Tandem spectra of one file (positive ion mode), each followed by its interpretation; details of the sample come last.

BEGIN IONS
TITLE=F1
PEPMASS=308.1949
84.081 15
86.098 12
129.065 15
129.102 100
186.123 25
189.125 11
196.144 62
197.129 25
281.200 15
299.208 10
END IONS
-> Fragments with one fitting formula: 84.081 C5H10N+. Possible markers: 84.081 (lysine or pipecolate immonium). Elutes at 246 s.

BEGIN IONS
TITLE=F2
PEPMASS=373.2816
84.082 70 C5H10N+
86.096 18 C5H12N+
129.102 100
130.107 12
152.144 26 C10H18N+
197.165 40 C11H21N2O+
214.192 13 C11H24N3O+
224.175 24 C12H22N3O+
242.187 17 C12H24N3O2+
373.281 21 C18H37N4O4+ (precursor)
END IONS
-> [M+H]+ of C18H36N4O4; a weak lead is Leu-Lys-Leu, CC(C)CC(N)C(=O)NC(CCCCN)C(=O)NC(CC(C)C)C(=O)O or something close to it. Likely class: Polypeptides. (p = 0.52). Elutes at 247 s.

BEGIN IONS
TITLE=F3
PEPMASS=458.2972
129.102 63
130.050 56 C5H8NO3+
136.075 31
147.076 100 C5H11N2O3+
147.115 31
171.149 33 C9H19N2O+
173.129 55 C8H17N2O2+
177.056 60 C10H9O3+
200.141 32 C9H18N3O2+
245.113 31 C10H17N2O5+
END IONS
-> [M+H]+ of C21H39N5O6; a weak lead is CCC(C)C(NC(=O)C(NC(=O)C(N)C(C)C)C(C)C)C(=O)NC(CCC(N)=O)C(=O)O or something close to it. This scan alone may not settle the call. (p = 0.52). Elutes at 249 s.
Structure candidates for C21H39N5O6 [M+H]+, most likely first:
CCC(C)C(NC(=O)C(NC(=O)C(N)C(C)C)C(C)C)C(=O)NC(CCC(N)=O)C(=O)O: 27%
CC(C)CC(NC(=O)C(NC(=O)C(N)C(C)C)C(C)C)C(=O)NC(CCC(N)=O)C(=O)O (in silico): 10%
other: 63%

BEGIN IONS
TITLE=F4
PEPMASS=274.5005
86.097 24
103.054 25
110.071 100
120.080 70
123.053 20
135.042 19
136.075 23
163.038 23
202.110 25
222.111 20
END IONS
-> Unassigned. Elutes at 249 s.

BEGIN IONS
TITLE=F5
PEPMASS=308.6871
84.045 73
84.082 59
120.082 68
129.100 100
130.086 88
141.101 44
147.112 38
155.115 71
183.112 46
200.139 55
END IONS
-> Fragments with one fitting formula: 84.082 C5H10N+, 84.045 C4H6NO+. Possible markers: 84.082 (lysine or pipecolate immonium), 84.045 (glutamate or glutamine fragment). Elutes at 250 s.

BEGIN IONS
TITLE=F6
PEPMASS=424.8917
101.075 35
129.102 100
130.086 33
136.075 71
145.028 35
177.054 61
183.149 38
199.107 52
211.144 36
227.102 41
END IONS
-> No annotation. Elutes at 251 s.

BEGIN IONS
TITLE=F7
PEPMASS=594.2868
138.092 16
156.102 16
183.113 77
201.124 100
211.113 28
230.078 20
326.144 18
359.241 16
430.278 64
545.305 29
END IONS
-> Fragments with one fitting formula: 138.092 C8H12NO+. Elutes at 252 s.

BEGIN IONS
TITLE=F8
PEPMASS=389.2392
84.043 20
117.102 21 C5H13N2O+
159.113 100 C7H15N2O2+
173.127 44 C8H17N2O2+
183.113 20 C9H15N2O2+
187.107 30 C8H15N2O3+
189.122 20 C8H17N2O3+
201.122 24 C9H17N2O3+
228.134 44 C10H18N3O3+
241.079 20
END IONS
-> Likely formula C17H32N4O6 ([M+H]+, ion C17H33N4O6+). This scan alone may not settle the call. (p = 0.76). Elutes at 252 s.
Structure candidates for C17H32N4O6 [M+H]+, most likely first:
CCC(C)C(NC(=O)C(N)CO)C(=O)NC(C(=O)NC(C)C(=O)O)C(C)C: 8%
CC(C)CC(N)C(=O)NC(CO)C(=O)NC(C(=O)NC(C)C(=O)O)C(C)C (in silico): 4%
other: 88%

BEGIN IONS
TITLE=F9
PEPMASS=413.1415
84.081 16 C5H10N+
110.072 15 C5H8N3+
129.101 64
130.102 15
136.061 100
137.063 17
162.041 78
183.066 27
213.121 14
281.099 24
END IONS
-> [M+H]+ of C15H20N6O8; probably N6-Threonylcarbamoyladenosine, CC(O)C(NC(=O)Nc1ncnc2c1ncn2C1OC(CO)C(O)C1O)C(=O)O or a near isomer. (p = 0.74). Elutes at 252 s.
Structure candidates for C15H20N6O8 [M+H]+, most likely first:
N6-Threonylcarbamoyladenosine, CC(O)C(NC(=O)Nc1ncnc2c1ncn2C1OC(CO)C(O)C1O)C(=O)O: 45%
CC(O)C(NC(=O)Nc1ncnc2c1ncn2C1(CO)OCC(O)C1O)C(=O)O: 5%
other: 50%

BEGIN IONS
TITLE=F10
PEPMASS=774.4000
228.135 87 C10H18N3O3+
258.108 51
297.118 48
315.131 89
357.174 60
383.196 48
542.256 100
638.315 58
655.340 67 C28H47N8O10+
774.397 89 C32H56N9O13+ (precursor)
END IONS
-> Likely formula C32H55N9O13 ([M+H]+, ion C32H56N9O13+). (p = 0.72). Elutes at 253 s.

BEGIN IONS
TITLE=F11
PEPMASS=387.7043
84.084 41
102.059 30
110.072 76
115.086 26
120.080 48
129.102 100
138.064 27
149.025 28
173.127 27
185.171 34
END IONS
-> Fragments with one fitting formula: 115.086 C5H11N2O+. Elutes at 254 s.

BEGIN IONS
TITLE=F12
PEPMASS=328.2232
86.097 21 C5H12N+
110.073 8
116.070 100 C5H10NO2+
129.101 12
136.073 6
185.165 45 C10H21N2O+
186.163 9
229.153 11 C11H21N2O3+ (C5H9NO lost)
230.154 7 C15H20NO+ (CH10N2O3 lost)
276.110 6
END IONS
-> Likely formula C16H29N3O4 ([M+H]+, ion C16H30N3O4+). (p = 0.93). Elutes at 255 s.
Structure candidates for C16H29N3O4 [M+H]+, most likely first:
Val-Leu-Pro, CC(C)CC(NC(=O)C(N)C(C)C)C(=O)N1CCCC1C(=O)O: 25%
Val-Ile-Pro, CCC(C)C(NC(=O)C(N)C(C)C)C(=O)N1CCCC1C(=O)O: 10%
other: 65%

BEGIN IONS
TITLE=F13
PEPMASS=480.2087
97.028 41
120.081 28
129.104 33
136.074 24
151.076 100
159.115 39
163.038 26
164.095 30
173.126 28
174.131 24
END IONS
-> Ion formula probably C20H34NO12+. This scan alone may not settle the call. Elutes at 255 s.

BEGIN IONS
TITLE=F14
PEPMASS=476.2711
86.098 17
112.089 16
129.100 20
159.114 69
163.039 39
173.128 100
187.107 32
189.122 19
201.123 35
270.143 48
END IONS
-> Fragments with one fitting formula: 86.098 C5H12N+. Possible markers: 86.098 (leucine or isoleucine immonium). Elutes at 256 s.

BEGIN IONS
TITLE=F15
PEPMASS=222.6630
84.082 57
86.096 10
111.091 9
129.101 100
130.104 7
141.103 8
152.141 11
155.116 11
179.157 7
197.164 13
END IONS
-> Unassigned. Elutes at 257 s.

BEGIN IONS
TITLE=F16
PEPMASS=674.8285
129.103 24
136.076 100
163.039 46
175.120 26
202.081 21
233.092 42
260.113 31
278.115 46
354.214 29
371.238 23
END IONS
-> Not annotated. Elutes at 258 s.

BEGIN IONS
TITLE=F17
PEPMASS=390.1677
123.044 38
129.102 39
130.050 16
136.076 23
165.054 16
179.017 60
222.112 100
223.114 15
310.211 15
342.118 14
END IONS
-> Mass differences fit SO3 to 310.211. Fragments with one fitting formula: 130.050 C5H8NO3+. Elutes at 259 s.

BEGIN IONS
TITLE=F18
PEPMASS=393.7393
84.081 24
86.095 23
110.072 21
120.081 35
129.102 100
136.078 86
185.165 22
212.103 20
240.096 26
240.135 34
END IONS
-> Fragments with one fitting formula: 86.095 C5H12N+, 84.081 C5H10N+. Possible markers: 86.095 (leucine or isoleucine immonium), 84.081 (lysine or pipecolate immonium). Elutes at 260 s.

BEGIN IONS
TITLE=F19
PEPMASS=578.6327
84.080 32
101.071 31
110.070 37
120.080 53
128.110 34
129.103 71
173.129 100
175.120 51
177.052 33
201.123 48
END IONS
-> Fragments with one fitting formula: 101.071 C4H9N2O+, 84.080 C5H10N+. Possible markers: 84.080 (lysine or pipecolate immonium). Elutes at 260 s.

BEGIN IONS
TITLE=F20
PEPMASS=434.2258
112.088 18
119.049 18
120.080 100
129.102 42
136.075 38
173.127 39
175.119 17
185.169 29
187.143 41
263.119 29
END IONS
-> Unassigned. Elutes at 260 s.

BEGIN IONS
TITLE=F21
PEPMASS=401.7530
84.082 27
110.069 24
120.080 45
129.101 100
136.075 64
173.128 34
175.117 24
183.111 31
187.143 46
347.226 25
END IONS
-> Fragments with one fitting formula: 84.082 C5H10N+. Possible markers: 84.082 (lysine or pipecolate immonium). Elutes at 261 s.

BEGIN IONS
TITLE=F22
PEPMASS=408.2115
86.097 9 C5H12N+
110.071 6 C5H8N3+
120.080 100
121.082 10
130.049 5 C5H8NO3+
136.076 4
148.060 12 C5H10NO4+
233.163 19
295.127 14 C14H19N2O5+
296.128 5
END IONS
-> Likely formula C20H29N3O6 ([M+H]+, ion C20H30N3O6+). (p = 0.93). Elutes at 261 s.
Structure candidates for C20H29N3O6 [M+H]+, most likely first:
Leu-Phe-Glu, CC(C)CC(N)C(=O)NC(Cc1ccccc1)C(=O)NC(CCC(=O)O)C(=O)O: 28%
Ile-Phe-Glu, CCC(C)C(N)C(=O)NC(Cc1ccccc1)C(=O)NC(CCC(=O)O)C(=O)O: 17%
other: 55%

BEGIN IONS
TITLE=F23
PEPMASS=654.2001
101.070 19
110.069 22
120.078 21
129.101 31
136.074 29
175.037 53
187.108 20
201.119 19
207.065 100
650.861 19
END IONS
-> Ion formula probably C29H36NO16+. This scan alone may not settle the call. Elutes at 262 s.

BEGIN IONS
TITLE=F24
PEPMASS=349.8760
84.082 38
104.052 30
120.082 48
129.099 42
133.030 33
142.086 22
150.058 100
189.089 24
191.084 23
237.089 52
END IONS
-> Fragments with one fitting formula: 84.082 C5H10N+. Possible markers: 84.082 (lysine or pipecolate immonium). Elutes at 262 s.

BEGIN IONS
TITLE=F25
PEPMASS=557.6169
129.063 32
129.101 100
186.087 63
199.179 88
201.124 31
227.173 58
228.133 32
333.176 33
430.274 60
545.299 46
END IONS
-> Unassigned. Elutes at 263 s.

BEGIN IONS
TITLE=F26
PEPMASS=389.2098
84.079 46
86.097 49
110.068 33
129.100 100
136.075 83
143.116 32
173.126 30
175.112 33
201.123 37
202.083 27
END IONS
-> Fragments with one fitting formula: 86.097 C5H12N+. Possible markers: 86.097 (leucine or isoleucine immonium). Elutes at 263 s.

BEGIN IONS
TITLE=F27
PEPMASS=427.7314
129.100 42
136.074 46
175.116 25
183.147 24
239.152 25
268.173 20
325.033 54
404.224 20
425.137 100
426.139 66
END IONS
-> Not annotated. Elutes at 264 s.

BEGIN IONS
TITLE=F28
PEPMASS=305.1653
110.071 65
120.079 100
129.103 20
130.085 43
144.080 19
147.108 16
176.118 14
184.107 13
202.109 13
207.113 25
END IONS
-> No confident match or formula. Elutes at 265 s.

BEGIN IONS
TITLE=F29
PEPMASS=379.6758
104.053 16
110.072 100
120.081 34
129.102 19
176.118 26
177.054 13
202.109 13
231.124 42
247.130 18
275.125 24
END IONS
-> Unknown. Elutes at 266 s.

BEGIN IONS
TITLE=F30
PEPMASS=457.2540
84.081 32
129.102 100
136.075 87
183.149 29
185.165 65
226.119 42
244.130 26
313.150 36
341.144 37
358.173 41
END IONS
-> Formula candidates: C22H37N2O8+ (score 0.12, explains 91%). Fragments with one fitting formula: 84.081 C5H10N+. Possible markers: 84.081 (lysine or pipecolate immonium). Elutes at 266 s.

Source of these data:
Sample origin: Solanum tuberosum
Instrument: maXis Impact
Material: potato tuber
Strain: Russet Burbank
Treatment: Baked
Method: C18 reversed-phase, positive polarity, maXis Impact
Flesh color: White
Data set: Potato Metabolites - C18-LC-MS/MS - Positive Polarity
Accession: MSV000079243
